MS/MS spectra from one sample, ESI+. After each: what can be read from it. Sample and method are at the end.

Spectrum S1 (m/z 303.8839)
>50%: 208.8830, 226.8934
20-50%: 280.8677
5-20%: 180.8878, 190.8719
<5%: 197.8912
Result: Likely inorganic or metal-containing ion. (p = 0.80). Retention 0.4 min.

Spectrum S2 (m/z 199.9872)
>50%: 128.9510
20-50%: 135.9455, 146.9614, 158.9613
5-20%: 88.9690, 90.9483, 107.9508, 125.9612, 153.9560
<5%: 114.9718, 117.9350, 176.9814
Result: Likely inorganic or metal-containing ion. (p = 0.80). Retention 0.5 min.

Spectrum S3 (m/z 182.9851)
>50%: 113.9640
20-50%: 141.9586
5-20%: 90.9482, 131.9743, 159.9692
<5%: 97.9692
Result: Likely inorganic or metal-containing ion. (p = 0.80). Retention 0.5 min.

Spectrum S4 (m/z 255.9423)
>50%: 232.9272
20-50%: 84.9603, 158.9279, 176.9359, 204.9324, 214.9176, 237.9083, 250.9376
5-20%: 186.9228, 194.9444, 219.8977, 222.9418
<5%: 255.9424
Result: Likely inorganic or metal-containing ion. (p = 0.80). Retention 0.5 min.

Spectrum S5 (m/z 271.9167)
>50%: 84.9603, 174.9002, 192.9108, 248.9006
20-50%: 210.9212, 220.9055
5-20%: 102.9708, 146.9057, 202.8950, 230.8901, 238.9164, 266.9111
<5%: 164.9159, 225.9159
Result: Likely inorganic or metal-containing ion. (p = 0.80). Retention 0.5 min.

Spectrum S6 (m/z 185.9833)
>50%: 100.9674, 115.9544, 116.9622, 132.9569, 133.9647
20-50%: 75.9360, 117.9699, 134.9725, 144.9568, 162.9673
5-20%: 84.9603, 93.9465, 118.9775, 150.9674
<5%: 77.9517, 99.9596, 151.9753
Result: Likely inorganic or metal-containing ion. (p = 0.80). Retention 0.5 min.

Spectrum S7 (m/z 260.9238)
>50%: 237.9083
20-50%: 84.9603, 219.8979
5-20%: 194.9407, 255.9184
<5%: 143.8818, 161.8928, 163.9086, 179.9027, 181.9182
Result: Likely inorganic or metal-containing ion. (p = 0.80). Retention 0.5 min.

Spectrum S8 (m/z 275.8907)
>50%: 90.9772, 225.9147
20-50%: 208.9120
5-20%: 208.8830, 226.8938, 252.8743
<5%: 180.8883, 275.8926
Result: Likely inorganic or metal-containing ion. (p = 0.80). Retention 0.5 min.

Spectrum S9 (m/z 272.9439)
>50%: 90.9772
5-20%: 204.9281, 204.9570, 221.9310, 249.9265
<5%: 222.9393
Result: Likely inorganic or metal-containing ion. (p = 0.80). Retention 0.6 min.

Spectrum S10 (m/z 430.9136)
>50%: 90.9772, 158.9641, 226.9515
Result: Likely salt cluster ion: C6H6O12Na7+. (p = 0.84). Retention 0.6 min.

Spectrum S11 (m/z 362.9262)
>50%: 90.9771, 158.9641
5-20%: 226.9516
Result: Likely salt cluster ion: C5H5O10Na6+. (p = 0.94). Retention 0.6 min.

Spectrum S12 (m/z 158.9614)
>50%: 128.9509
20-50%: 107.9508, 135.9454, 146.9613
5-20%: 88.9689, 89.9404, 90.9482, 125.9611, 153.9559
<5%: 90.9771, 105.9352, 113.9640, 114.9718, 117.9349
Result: Likely inorganic or metal-containing ion. (p = 0.80). Retention 0.6 min.

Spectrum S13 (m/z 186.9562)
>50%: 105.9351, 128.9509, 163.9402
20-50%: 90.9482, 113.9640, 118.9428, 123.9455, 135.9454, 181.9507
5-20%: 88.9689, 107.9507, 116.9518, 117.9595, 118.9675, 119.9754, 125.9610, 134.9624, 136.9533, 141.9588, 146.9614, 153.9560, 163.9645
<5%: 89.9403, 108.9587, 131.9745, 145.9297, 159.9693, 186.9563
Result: Likely inorganic or metal-containing ion. (p = 0.80). Retention 0.6 min.

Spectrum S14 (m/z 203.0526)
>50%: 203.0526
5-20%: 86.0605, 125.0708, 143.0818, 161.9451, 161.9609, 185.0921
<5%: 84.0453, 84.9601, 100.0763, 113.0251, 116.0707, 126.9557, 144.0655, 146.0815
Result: Ion formula probably C6H12NaO6+. This scan alone may not settle the call. Retention 0.6 min.

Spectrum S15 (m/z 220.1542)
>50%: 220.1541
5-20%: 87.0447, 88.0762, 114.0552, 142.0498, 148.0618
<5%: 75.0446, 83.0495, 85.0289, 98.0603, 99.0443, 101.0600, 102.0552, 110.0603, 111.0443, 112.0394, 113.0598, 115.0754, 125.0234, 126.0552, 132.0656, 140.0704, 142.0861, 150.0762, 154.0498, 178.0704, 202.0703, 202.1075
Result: Ion formula probably C10H22NO4+. This scan alone may not settle the call. (p = 0.81). Retention 0.7 min.
Peak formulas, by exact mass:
75.0446: C3H7O2+ (loss of C7H15NO2)
83.0495: C5H7O+ (loss of C5H15NO3)
85.0289: C4H5O2+ (loss of C6H17NO2)
87.0447: C4H7O2+ (loss of C6H15NO2)
88.0762: C4H10NO+ (loss of C6H12O3)
98.0603: C5H8NO+ (loss of C5H14O3)
99.0443: C5H7O2+ (loss of C5H15NO2)
101.0600: C5H9O2+ (loss of C5H13NO2)
102.0552: C4H8NO2+ (loss of C6H14O2)
110.0603: C6H8NO+ (loss of C4H14O3)
111.0443: C6H7O2+ (loss of C4H15NO2)
112.0394: C5H6NO2+ (loss of C5H16O2)
113.0598: C6H9O2+ (loss of C4H13NO2)
114.0552: C5H8NO2+ (loss of C5H14O2)
115.0754: C6H11O2+ (loss of C4H11NO2)
132.0656: C5H10NO3+ (loss of C5H12O)
140.0704: C7H10NO2+ (loss of C3H12O2)
142.0861: C7H12NO2+ (loss of C3H10O2)
148.0618: C5H10NO4+ (loss of C5H12)
150.0762: C5H12NO4+ (loss of C5H10)
220.1541: C10H22NO4+ (precursor)

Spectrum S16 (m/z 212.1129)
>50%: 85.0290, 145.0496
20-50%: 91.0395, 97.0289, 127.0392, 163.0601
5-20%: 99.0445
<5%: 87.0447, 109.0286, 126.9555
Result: Tentatively Methyl beta-galactoside, COC1OC(CO)C(O)C(O)C1O or a related isomer (C7H14O6, [M+NH4]+). (p = 0.51). Retention 0.7 min.
Peak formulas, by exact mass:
85.0290: C4H5O2+ (loss of C3H13NO4)
91.0395: C3H7O3+ (loss of C4H11NO3)
97.0289: C5H5O2+ (loss of C2H13NO4)
99.0445: C5H7O2+ (loss of C2H11NO4)
109.0286: C6H5O2+ (loss of CH13NO4)
127.0392: C6H7O3+ (loss of CH11NO3)
145.0496: C6H9O4+ (loss of CH9NO2)
163.0601: C6H11O5+ (loss of CH7NO)
Structure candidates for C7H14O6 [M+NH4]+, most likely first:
Methyl beta-galactoside, COC1OC(CO)C(O)C(O)C1O 51%
1-(5-hydroxy-4-methoxy-1,3-dioxan-2-yl)ethane-1,2-diol, COC1OC(C(O)CO)OCC1O 11%
none of these 38%

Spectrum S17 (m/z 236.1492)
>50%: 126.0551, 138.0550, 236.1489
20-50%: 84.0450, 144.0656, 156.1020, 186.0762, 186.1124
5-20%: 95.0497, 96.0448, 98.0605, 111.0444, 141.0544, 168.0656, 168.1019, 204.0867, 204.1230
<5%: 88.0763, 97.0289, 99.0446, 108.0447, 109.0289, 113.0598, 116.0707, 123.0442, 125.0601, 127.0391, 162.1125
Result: Ion formula probably C10H22NO5+. (p = 0.65). Retention 0.8 min.
Peak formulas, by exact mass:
84.0450: C4H6NO+ (loss of C6H16O4)
88.0763: C4H10NO+ (loss of C6H12O4)
95.0497: C6H7O+ (loss of C4H15NO4)
96.0448: C5H6NO+ (loss of C5H16O4)
97.0289: C5H5O2+ (loss of C5H17NO3)
98.0605: C5H8NO+ (loss of C5H14O4)
111.0444: C6H7O2+ (loss of C4H15NO3)
123.0442: C7H7O2+ (loss of C3H15NO3)
126.0551: C6H8NO2+ (loss of C4H14O3)
127.0391: C6H7O3+ (loss of C4H15NO2)
138.0550: C7H8NO2+ (loss of C3H14O3)
141.0544: C7H9O3+ (loss of C3H13NO2)
156.1020: C8H14NO2+ (loss of C2H8O3)
162.1125: C7H16NO3+ (loss of C3H6O2)
168.1019: C9H14NO2+ (loss of CH8O3)
186.1124: C9H16NO3+ (loss of CH6O2)
204.1230: C9H18NO4+ (loss of CH4O)
236.1489: C10H22NO5+ (precursor)

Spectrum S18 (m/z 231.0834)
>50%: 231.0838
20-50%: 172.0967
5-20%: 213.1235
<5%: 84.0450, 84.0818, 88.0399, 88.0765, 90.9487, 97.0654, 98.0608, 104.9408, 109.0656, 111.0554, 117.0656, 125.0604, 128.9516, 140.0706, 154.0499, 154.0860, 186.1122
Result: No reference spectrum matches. No formula scored well. Fragments with one fitting formula: 111.0554 C5H7N2O+. Retention 0.8 min.

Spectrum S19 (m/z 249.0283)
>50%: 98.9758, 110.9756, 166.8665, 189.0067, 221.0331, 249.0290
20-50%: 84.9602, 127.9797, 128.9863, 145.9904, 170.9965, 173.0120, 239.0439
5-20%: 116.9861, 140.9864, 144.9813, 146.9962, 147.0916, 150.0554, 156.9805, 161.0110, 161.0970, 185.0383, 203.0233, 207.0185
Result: Likely calcium adduct ion: CaC7H13O7+. (p = 0.72). Retention 0.8 min.

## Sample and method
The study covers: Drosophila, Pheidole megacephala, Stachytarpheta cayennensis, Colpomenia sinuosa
Mass spectrometer: Q Exactive
Method: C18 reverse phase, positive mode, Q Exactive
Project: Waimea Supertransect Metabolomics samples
